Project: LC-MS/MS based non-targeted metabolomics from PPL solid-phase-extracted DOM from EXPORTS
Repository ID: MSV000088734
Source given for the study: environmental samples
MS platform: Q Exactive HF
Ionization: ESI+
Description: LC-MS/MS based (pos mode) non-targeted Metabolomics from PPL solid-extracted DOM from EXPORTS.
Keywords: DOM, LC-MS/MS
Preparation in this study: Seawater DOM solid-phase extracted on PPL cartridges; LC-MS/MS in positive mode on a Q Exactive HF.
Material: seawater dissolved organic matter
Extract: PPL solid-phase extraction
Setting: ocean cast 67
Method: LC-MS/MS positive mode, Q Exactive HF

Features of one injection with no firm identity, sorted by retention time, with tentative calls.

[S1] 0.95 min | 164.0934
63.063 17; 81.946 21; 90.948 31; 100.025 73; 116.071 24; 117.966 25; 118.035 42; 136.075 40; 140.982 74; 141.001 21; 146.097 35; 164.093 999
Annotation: Fragments with one fitting formula: 116.071 C5H10NO2+.

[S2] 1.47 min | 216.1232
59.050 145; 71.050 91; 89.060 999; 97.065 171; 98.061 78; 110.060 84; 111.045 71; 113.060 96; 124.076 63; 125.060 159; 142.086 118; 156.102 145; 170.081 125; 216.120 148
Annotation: Mass differences fit C2H4O2 to 156.102, C3H9NO2 to 125.060. Fragments: 125.060 C7H9O2+, 97.065 C6H9O+, 89.060 C4H9O2+. Likely formula C10H17NO4 ([M+H]+, ion C10H18NO4+). Confidence 0.75.

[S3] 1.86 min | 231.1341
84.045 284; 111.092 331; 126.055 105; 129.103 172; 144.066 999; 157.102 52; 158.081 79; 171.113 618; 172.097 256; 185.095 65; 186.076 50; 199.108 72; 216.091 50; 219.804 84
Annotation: Mass differences fit C2H4O2 to 171.113. Fragments: 171.113 C8H15N2O2+, 144.066 C6H10NO3+. Likely formula C10H18N2O4 ([M+H]+, ion C10H19N2O4+). Class: Carboxylic acids and derivatives. Confidence 0.86.

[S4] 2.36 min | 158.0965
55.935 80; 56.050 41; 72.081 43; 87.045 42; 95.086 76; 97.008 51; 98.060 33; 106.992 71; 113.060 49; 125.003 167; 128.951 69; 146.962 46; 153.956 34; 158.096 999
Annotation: Tentative composition C11H12N+. Possibly formed in the source.

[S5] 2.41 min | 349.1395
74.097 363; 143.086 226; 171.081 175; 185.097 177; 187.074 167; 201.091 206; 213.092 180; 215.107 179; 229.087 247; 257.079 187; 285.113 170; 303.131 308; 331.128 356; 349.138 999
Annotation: Tentative composition C17H21N2O6+. Another ion of the same compound would help confirm this. Confidence 0.78.

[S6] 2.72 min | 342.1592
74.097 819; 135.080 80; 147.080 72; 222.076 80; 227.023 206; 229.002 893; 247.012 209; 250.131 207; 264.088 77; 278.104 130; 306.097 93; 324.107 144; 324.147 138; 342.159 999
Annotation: Fragments with one fitting formula: 74.097 C4H12N+.

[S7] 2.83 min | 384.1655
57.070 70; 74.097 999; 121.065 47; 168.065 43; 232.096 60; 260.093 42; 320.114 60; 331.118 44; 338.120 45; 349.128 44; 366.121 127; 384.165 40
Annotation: Tentative composition C18H26NO8+. Another ion of the same compound would help confirm this. Confidence 0.83.

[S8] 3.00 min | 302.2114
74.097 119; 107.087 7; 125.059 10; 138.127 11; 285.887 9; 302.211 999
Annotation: Fragments: 125.059 C7H9O2+, 107.087 C8H11+, 74.097 C4H12N+. Likely formula C19H27NO2 ([M+H]+, ion C19H28NO2+). Class: Benzene and substituted derivatives. Confidence 0.71.

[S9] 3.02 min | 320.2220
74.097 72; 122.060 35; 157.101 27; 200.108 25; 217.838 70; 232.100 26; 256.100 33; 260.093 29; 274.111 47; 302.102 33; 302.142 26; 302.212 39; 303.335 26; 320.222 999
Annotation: Mass differences fit H2O to 302.212. Assigned ions: 302.212 C19H28NO2+, 157.101 C12H13+, 122.060 C7H8NO+, 74.097 C4H12N+. Likely formula C19H29NO3 ([M+H]+, ion C19H30NO3+).

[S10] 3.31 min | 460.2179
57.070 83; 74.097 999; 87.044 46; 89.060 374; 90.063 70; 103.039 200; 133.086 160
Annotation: Assigned ions: 133.086 C6H13O3+, 103.039 C4H7O3+, 89.060 C4H9O2+, 87.044 C4H7O2+, 74.097 C4H12N+, 57.070 C4H9+. Tentative composition C21H34NO10+. Confidence 0.61.

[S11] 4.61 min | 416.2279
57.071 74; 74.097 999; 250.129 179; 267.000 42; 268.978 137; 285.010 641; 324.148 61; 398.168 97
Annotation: Tentative composition C20H34NO8+. Another ion of the same compound would help confirm this. Confidence 0.68.

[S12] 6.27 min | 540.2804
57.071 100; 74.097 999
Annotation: Fragments with one fitting formula: 74.097 C4H12N+. Formula candidates: C27H42NO10+ (score 0.41, explains 55%).

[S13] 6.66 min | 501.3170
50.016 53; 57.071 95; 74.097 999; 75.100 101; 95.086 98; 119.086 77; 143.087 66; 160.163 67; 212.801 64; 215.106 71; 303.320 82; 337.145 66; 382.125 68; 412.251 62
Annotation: Fragments with one fitting formula: 119.086 C9H11+, 95.086 C7H11+, 74.097 C4H12N+.

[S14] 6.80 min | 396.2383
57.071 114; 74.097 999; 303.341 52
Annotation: Formula candidates: C21H34NO6+ (score 0.58, explains 60%). Under C21H34NO6+: fragments: 74.097 C4H12N+, 57.071 C4H9+.

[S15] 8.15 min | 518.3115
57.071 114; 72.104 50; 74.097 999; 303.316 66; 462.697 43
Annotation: Fragments with one fitting formula: 74.097 C4H12N+. Formula candidates: C29H44NO7+ (score 0.19, explains 39%).

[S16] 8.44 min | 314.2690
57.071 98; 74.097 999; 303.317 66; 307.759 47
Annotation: Fragments: 74.097 C4H12N+, 57.071 C4H9+. Likely formula C18H35NO3 ([M+H]+, ion C18H36NO3+). Confidence 0.79.

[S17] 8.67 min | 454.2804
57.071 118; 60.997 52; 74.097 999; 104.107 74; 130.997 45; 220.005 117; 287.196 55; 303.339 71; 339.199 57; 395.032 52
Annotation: Fragments with one fitting formula: 104.107 C5H14NO+, 74.097 C4H12N+.

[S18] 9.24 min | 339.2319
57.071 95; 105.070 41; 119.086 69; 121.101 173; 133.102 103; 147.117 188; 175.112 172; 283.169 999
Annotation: Mass differences fit C4H8 to 283.169. Fragment formulas: 147.117 C11H15+, 121.101 C9H13+. Composition C23H31O2+; not identified further.

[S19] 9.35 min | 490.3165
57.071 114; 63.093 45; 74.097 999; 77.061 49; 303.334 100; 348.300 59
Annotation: Fragments with one fitting formula: 74.097 C4H12N+. Formula candidates: C28H44NO6+ (score 0.28, explains 43%).

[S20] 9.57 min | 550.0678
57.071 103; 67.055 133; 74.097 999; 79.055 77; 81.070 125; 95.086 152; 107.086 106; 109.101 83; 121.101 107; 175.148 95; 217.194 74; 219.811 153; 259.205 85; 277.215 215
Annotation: Fragments with one fitting formula: 121.101 C9H13+, 95.086 C7H11+, 81.070 C6H9+, 74.097 C4H12N+, 67.055 C5H7+.

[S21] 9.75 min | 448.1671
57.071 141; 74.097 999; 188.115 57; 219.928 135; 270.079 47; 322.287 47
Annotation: Fragments with one fitting formula: 74.097 C4H12N+, 57.071 C4H9+. Formula candidates: C25H23FN3O4+ (score 0.11, explains 66%).

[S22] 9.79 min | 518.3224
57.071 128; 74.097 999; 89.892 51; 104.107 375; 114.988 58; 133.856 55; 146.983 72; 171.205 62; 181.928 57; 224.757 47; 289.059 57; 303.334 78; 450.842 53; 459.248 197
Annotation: Assigned ions: 146.983 C2H5NaO4P+, 104.107 C5H14NO+, 74.097 C4H12N+, 57.071 C4H9+. Tentatively the lipid LPC 16:0 (C24H50NO7P, [M+Na]+). Confidence 0.65.

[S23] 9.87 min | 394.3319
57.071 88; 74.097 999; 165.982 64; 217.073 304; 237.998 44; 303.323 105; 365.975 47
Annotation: Composition C24H44NO3+; not identified further. A better scan would help confirm this. Confidence 0.97.
